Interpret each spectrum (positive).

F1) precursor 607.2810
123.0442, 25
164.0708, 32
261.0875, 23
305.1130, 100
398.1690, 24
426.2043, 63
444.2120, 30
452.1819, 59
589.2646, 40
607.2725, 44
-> Low-mass fragments fit 123.0442 C7H7O2+. Observed at 323 s.

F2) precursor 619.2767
382.2123, 18 C22H28N3O3+
426.2026, 59 C23H28N3O5+
452.1815, 7 C24H26N3O6+
456.2134, 100 C24H30N3O6+
482.1928, 15 C25H28N3O7+
589.2665, 8 C32H37N4O7+ (CH2O lost)
619.2747, 33 C33H39N4O8+ precursor
-> Best ion formula, uncertain: C33H39N4O8+. A better scan would help confirm this. Confidence 0.74. Observed at 325 s.

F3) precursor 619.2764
382.2127, 18 C22H28N3O3+
426.2025, 64 C23H28N3O5+
452.1814, 9 C24H26N3O6+
456.2133, 100 C24H30N3O6+
482.1927, 15 C25H28N3O7+
589.2660, 8 C32H37N4O7+ (CH2O lost)
619.2750, 31 C33H39N4O8+ precursor
-> Best ion formula, uncertain: C33H39N4O8+. A better scan would help confirm this. Confidence 0.74. Observed at 324 s.

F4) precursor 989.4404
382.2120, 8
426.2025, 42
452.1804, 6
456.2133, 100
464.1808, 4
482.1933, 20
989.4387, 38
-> Best ion formula, uncertain: C48H70NaO20+. This ion alone may not settle the call. Confidence 0.52. Observed at 321 s.

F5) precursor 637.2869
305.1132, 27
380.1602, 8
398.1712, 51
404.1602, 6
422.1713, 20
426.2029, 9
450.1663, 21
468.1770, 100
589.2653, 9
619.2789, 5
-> Best ion formula, uncertain: C32H45O13+. A better scan would help confirm this. Some main peaks are unassigned, so the spectrum may be mixed. Observed at 328 s.

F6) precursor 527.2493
85.0654, 93 C5H9O+
121.1015, 41 C9H13+
139.1119, 18 C9H15O+
149.1327, 23 C11H17+
153.0548, 71 C8H9O3+
157.1225, 29 C9H17O2+
177.1276, 36 C12H17O+
195.1380, 72 C12H19O2+
213.1486, 100 C12H21O3+
527.2465, 87 C26H39O11+ precursor
-> Best ion formula, uncertain: C26H39O11+. Confidence 0.65. Observed at 323 s.

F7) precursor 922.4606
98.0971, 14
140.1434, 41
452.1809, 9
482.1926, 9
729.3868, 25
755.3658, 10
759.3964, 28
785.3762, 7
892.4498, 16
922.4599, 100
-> Losses from the precursor: CH2O to 892.4498. Low-mass fragments fit 140.1434 C9H18N+, 98.0971 C6H12N+. Observed at 322 s.

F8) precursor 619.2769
382.2126, 23 C22H28N3O3+
424.1870, 3
426.2024, 62 C23H28N3O5+
452.1849, 7 C29H26NO4+
456.2133, 100 C24H30N3O6+
482.1921, 14 C25H28N3O7+
589.2672, 14 C32H37N4O7+ (CH2O lost)
619.2736, 44 C33H39N4O8+ precursor
-> Best ion formula, uncertain: C33H39N4O8+. A better scan would help confirm this. Confidence 0.70. Observed at 329 s.

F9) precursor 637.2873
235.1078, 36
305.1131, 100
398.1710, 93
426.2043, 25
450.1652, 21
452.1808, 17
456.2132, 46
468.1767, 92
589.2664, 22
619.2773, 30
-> Best ion formula, uncertain: C32H45O13+. A better scan would help confirm this. Some main peaks are unassigned, so the spectrum may be mixed. Observed at 316 s.

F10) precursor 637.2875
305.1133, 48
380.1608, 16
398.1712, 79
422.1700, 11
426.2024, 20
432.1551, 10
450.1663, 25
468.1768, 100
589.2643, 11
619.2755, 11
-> Best ion formula, uncertain: C32H45O13+. A better scan would help confirm this. Some main peaks are unassigned, so the spectrum may be mixed. Observed at 324 s.

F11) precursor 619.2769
138.0916, 7 C8H12NO+
261.0882, 20 C13H13N2O4+
382.2133, 30 C22H28N3O3+
426.2026, 96 C23H28N3O5+
434.1708, 8 C24H24N3O5+
452.1817, 59 C24H26N3O6+
456.2136, 86 C24H30N3O6+
482.1927, 90 C25H28N3O7+
589.2625, 24
619.2738, 100 C33H39N4O8+ precursor
-> Best ion formula, uncertain: C33H39N4O8+. A better scan would help confirm this. Confidence 0.74. Observed at 321 s.

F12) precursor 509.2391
85.0654, 100 C5H9O+
97.0654, 16 C6H9O+
121.1015, 35 C9H13+
149.1326, 34 C11H17+
153.0547, 38 C8H9O3+
159.1169, 12 C12H15+
177.1275, 41 C12H17O+
195.1382, 47 C12H19O2+
321.1694, 13 C18H25O5+
339.1812, 17 C18H27O6+
-> The ion is C26H37O10+. A better scan would help confirm this. Confidence 0.96. Observed at 320 s.

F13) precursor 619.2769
382.2126, 23 C22H28N3O3+
426.2024, 66 C23H28N3O5+
452.1820, 6 C24H26N3O6+
456.2132, 100 C24H30N3O6+
482.1930, 9 C25H28N3O7+
589.2665, 11 C32H37N4O7+ (CH2O lost)
619.2758, 37 C33H39N4O8+ precursor
-> Best ion formula, uncertain: C33H39N4O8+. A better scan would help confirm this. Confidence 0.73. Observed at 327 s.

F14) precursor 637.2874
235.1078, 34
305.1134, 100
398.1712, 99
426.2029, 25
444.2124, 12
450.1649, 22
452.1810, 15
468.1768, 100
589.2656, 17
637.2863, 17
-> Best ion formula, uncertain: C32H45O13+. A better scan would help confirm this. Some main peaks are unassigned, so the spectrum may be mixed. Observed at 317 s.

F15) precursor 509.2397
85.0654, 100 C5H9O+
97.0654, 28 C6H9O+
99.0810, 27 C6H11O+
121.1015, 45 C9H13+
149.1327, 48 C11H17+
153.0547, 81 C8H9O3+
177.1278, 75 C12H17O+
195.1382, 72 C12H19O2+
207.1017, 31 C12H15O3+
339.1797, 27 C18H27O6+
-> The ion is C26H37O10+. A better scan would help confirm this. Confidence 0.91. Observed at 316 s.

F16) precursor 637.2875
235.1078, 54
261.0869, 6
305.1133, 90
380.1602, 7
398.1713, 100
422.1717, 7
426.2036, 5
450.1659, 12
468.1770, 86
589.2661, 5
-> Best ion formula, uncertain: C32H45O13+. A better scan would help confirm this. Some main peaks are unassigned, so the spectrum may be mixed. Observed at 320 s.

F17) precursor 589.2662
257.1285, 17 C15H17N2O2+
315.1336, 7 C17H19N2O4+
406.1765, 5 C23H24N3O4+
452.1819, 100 C24H26N3O6+
589.2654, 37 C32H37N4O7+ precursor
-> Ion C32H37N4O7+, likely [M+H]+ of C32H36N4O7; structure open. Likely class: Tetrapyrroles and derivatives. A better scan would help confirm this. Confidence 0.91. Observed at 318 s.

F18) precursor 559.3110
123.0444, 6 C7H7O2+
271.0623, 2
275.0554, 3
287.0548, 4
335.2562, 4 C19H36NaO3+
338.8856, 2
397.2571, 13 C20H38NaO6+
409.0934, 4
497.3090, 57 C25H46NaO8+ (CH2O3 lost)
559.3091, 100 C26H48NaO11+ precursor
-> Best ion formula, uncertain: C26H48NaO11+. A better scan would help confirm this. Confidence 0.72. Observed at 320 s.
Chance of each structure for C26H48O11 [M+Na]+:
  glas#24, CC(CCCCCCCCCCCC(=O)OC1OC(CO)C(O)C(O)C1O)OC1OC(C)C(O)CC1O, p=17%
  COC1CC(CC(CO)C(CO)CC2CCC(OC3OC(CO)C(O)C(O)C3O)C(OC)C2)CCC1O, p=3%
  not listed, p=80%

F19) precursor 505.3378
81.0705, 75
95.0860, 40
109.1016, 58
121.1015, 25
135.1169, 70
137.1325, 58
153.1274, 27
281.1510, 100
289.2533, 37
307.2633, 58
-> Low-mass fragments fit 137.1325 C10H17+, 135.1169 C10H15+, 121.1015 C9H13+, 109.1016 C8H13+, 95.0860 C7H11+, 81.0705 C6H9+. Ranked ion formulas (unconfirmed): C27H45N4O5+ 0.15. Observed at 318 s.

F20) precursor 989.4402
122.0965, 6
261.0871, 17
406.1967, 5
426.2029, 35 C25H30O6+•
452.1831, 9
456.2137, 100 C26H32O7+•
464.1816, 15 C27H28O7+•
482.1923, 23 C27H30O8+•
809.3897, 7 C48H57O11+
989.4393, 33 C50H69O20+ precursor
-> Ion C50H69O20+, likely [2M+H]+ of C25H34O10; structure open. This ion alone may not settle the call. Confidence 0.76. Observed at 322 s.

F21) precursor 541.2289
153.0548, 37 C8H9O3+
163.1118, 45 C11H15O+
167.1067, 22 C10H15O2+
169.0861, 59 C9H13O3+
181.1221, 28 C11H17O2+
191.1069, 60 C12H15O2+
209.1173, 52 C12H17O3+
227.1277, 100 C12H19O4+
353.1596, 32 C18H25O7+
379.2456, 29
-> Ion C26H37O12+, likely [M+H]+ of C26H36O12; structure open. Confidence 0.77. Observed at 323 s.

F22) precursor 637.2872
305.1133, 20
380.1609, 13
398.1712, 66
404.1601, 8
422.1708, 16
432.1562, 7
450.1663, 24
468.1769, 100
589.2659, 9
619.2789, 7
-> Best ion formula, uncertain: C32H45O13+. A better scan would help confirm this. Some main peaks are unassigned, so the spectrum may be mixed. Observed at 329 s.

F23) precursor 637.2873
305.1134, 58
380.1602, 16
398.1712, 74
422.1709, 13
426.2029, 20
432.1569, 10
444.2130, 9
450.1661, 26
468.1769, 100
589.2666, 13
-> Best ion formula, uncertain: C32H45O13+. A better scan would help confirm this. Some main peaks are unassigned, so the spectrum may be mixed. Observed at 323 s.

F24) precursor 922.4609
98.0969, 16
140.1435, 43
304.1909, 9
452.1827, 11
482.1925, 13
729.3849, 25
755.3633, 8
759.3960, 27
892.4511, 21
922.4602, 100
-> Losses from the precursor: CH2O to 892.4511. Low-mass fragments fit 140.1435 C9H18N+, 98.0969 C6H12N+. Observed at 321 s.

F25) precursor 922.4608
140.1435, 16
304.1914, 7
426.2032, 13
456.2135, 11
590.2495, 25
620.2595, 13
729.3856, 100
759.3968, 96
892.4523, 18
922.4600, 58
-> Losses from the precursor: CH2O to 892.4523. Low-mass fragments fit 140.1435 C9H18N+. Observed at 324 s.

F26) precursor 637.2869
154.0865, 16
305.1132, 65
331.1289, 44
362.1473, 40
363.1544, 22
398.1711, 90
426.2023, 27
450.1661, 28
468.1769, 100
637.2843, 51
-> Best ion formula, uncertain: C32H45O13+. A better scan would help confirm this. Some main peaks are unassigned, so the spectrum may be mixed. Observed at 326 s.

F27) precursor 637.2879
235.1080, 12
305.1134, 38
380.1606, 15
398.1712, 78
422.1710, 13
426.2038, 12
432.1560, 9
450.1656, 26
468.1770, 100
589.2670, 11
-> Best ion formula, uncertain: C32H45O13+. A better scan would help confirm this. Some main peaks are unassigned, so the spectrum may be mixed. Observed at 322 s.

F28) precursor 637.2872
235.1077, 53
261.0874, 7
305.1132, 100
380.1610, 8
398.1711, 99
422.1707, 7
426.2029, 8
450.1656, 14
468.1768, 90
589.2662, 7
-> Best ion formula, uncertain: C32H45O13+. A better scan would help confirm this. Some main peaks are unassigned, so the spectrum may be mixed. Observed at 319 s.

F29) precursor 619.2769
382.2126, 17 C22H28N3O3+
426.2025, 62 C23H28N3O5+
452.1830, 7 C24H26N3O6+
456.2132, 100 C24H30N3O6+
482.1925, 12 C25H28N3O7+
589.2663, 8 C32H37N4O7+ (CH2O lost)
619.2723, 31 C33H39N4O8+ precursor
-> Best ion formula, uncertain: C33H39N4O8+. A better scan would help confirm this. Confidence 0.74. Observed at 326 s.

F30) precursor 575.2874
122.0603, 3
138.0915, 3
315.1340, 100 C17H19N2O4+
382.2127, 13 C22H28N3O3+
412.2230, 19 C23H30N3O4+
575.2883, 9 C32H39N4O6+ precursor
-> Best ion formula, uncertain: C32H39N4O6+. A better scan would help confirm this. Confidence 0.87. Observed at 316 s.

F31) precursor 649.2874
321.0871, 4
339.0979, 55 C18H15N2O5+
341.1120, 7 C18H17N2O5+
357.1077, 6 C18H17N2O6+
371.1242, 32 C19H19N2O6+
372.1326, 18 C19H20N2O6+•
373.1393, 4 C19H21N2O6+
389.1345, 100 C19H21N2O7+
599.2524, 6 C33H35N4O7+ (CH6O2 lost)
631.2783, 9 C34H39N4O8+ (H2O lost)
-> Best ion formula, uncertain: C34H41N4O9+. Confidence 0.65. Observed at 325 s.

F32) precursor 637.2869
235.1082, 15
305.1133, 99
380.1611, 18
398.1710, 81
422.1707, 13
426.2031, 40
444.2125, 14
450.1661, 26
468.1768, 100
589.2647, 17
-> Best ion formula, uncertain: C32H45O13+. A better scan would help confirm this. Some main peaks are unassigned, so the spectrum may be mixed. Observed at 327 s.

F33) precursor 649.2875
339.0977, 25 C18H15N2O5+
341.1138, 7 C18H17N2O5+
357.1072, 5 C18H17N2O6+
371.1242, 14 C19H19N2O6+
372.1307, 8 C16H22NO9+
373.1398, 35 C19H21N2O6+
389.1345, 100 C19H21N2O7+
631.2697, 3
-> Best ion formula, uncertain: C34H41N4O9+. Confidence 0.65. Observed at 329 s.

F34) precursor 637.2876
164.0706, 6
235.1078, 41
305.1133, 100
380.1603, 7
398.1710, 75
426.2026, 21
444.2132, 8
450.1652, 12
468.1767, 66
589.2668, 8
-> Best ion formula, uncertain: C32H45O13+. A better scan would help confirm this. Some main peaks are unassigned, so the spectrum may be mixed. Observed at 318 s.

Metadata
Organism: Picea glauca
Mass spectrometer: Orbitrap Fusion
Setting: botanical garden, adult live plants
Material: leaf
Dataset: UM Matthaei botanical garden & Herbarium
